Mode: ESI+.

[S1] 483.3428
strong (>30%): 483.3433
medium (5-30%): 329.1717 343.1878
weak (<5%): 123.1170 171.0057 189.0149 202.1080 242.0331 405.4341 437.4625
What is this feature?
Tentatively 2-O-(8-methylnonyl) 1-O-undecyl benzene-1,2-dicarboxylate, CCCCCCCCCCCOC(=O)c1ccccc1C(=O)OCCCCCCCC(C)C or a related isomer (C29H48O4, [M+Na]+). Confidence 0.52. Retention time: 47.2 min.
Candidates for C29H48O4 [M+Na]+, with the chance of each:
- 0.27 1-O-decyl 2-O-undecyl benzene-1,2-dicarboxylate, CCCCCCCCCCCOC(=O)c1ccccc1C(=O)OCCCCCCCCCC
- 0.10 1-O-decyl 2-O-(9-methyldecyl) benzene-1,2-dicarboxylate, CCCCCCCCCCOC(=O)c1ccccc1C(=O)OCCCCCCCCC(C)C
- 0.07 CC(C)CCCCCCCCOC(=O)c1ccccc1C(=O)OCCCCCCCC(C)C
- 0.05 2-O-(8-methylnonyl) 1-O-undecyl benzene-1,2-dicarboxylate, CCCCCCCCCCCOC(=O)c1ccccc1C(=O)OCCCCCCCC(C)C
- 0.51 none of these
Peak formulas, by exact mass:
- 483.3433: C29H48NaO4+ (precursor)
- 343.1878: C19H28NaO4+
- 329.1717: C18H26NaO4+
- 189.0149: C8H6NaO4+
- 123.1170: C9H15+

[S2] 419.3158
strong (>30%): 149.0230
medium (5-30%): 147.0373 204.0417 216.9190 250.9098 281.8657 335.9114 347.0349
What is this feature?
Ranked ion formulas (unconfirmed): C26H43O4+ 0.12. Retention time: 47.3 min.

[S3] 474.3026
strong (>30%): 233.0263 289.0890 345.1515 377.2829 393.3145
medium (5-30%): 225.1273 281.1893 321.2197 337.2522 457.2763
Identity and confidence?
Tentative composition C28H44NO3S+. Confidence 0.61. Retention time: 47.7 min.
Peak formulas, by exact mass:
- 457.2763: C28H41O3S+
- 393.3145: C28H41O+
- 377.2829: C27H37O+
- 345.1515: C20H25O3S+
- 337.2522: C24H33O+
- 321.2197: C23H29O+
- 289.0890: C16H17O3S+
- 281.1893: C20H25O+
- 233.0263: C12H9O3S+
- 225.1273: C16H17O+

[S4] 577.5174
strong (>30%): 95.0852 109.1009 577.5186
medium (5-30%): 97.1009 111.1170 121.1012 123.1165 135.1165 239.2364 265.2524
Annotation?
Ion C37H69O4+, likely [M+H-H2O]+ of C37H70O5; structure open. Confidence 0.92. Retention time: 47.8 min.
Peak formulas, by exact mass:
- 577.5186: C37H69O4+ (precursor)
- 265.2524: C18H33O+
- 239.2364: C16H31O+
- 135.1165: C10H15+
- 123.1165: C9H15+
- 121.1012: C9H13+
- 111.1170: C8H15+
- 109.1009: C8H13+
- 97.1009: C7H13+
- 95.0852: C7H11+

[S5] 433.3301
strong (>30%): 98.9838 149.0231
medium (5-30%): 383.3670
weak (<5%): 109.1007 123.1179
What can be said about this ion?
Tentative composition C27H45O4+. Confidence 0.58. Retention time: 48.3 min.
Candidates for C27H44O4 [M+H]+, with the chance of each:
- 0.16 2-O-decyl 1-O-nonyl benzene-1,2-dicarboxylate, CCCCCCCCCCOC(=O)c1ccccc1C(=O)OCCCCCCCCC
- 0.84 none of these
Peak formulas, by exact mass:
- 149.0231: C8H5O3+
- 109.1007: C8H13+

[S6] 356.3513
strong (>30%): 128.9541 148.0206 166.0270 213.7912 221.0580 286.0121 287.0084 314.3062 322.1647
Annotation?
Ion C22H46NO2+, likely [M+H]+ of C22H45NO2; structure open. Retention time: 48.5 min.

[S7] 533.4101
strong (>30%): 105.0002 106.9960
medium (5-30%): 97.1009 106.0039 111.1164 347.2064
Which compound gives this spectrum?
Low-mass fragments fit 111.1164 C8H15+, 97.1009 C7H13+. Retention time: 48.7 min.

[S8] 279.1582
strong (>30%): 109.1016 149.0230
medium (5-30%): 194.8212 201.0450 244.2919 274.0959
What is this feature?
Ion C16H23O4+, likely [M+H]+ of C16H22O4; structure open. Confidence 0.95. Retention time: 49.2 min.
Candidates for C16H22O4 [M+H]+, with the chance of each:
- 0.28 Dibutyl phthalate, CCCCOC(=O)c1ccccc1C(=O)OCCCC
- 0.07 Octyl hydrogen phthalate, CCCCCCCCOC(=O)c1ccccc1C(=O)O
- 0.06 Diisobutyl phthalate, CC(C)COC(=O)c1ccccc1C(=O)OCC(C)C
- 0.04 MEHP, CCCCC(CC)COC(=O)c1ccccc1C(=O)O
- 0.55 none of these
Peak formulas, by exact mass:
- 149.0230: C8H5O3+
- 109.1016: C8H13+

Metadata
Source: Papio anubis
MS platform: LTQ Orbitrap Velos (Thermo Scientific)
Study design: Study of how moderate maternal nutrient restriction causing intrauterine growth restriction affects fetal baboon cardiac tissue. Lipidomics of fetal heart tissue was done, with fetuses from control-fed or 70% diet-restricted mothers.
Preparation in this study: Lipid extraction from fetal left ventricle tissue; nanoACQUITY UPLC HSS T3 reverse-phase column, positive ESI, LTQ Orbitrap Velos, m/z 200-2000.
Material: fetal cardiac tissue
Dataset: MetaboLights MTBLS426 - GNPS Sexual dimorphism in the fetal cardiac response to maternal nutrient restriction.
Repository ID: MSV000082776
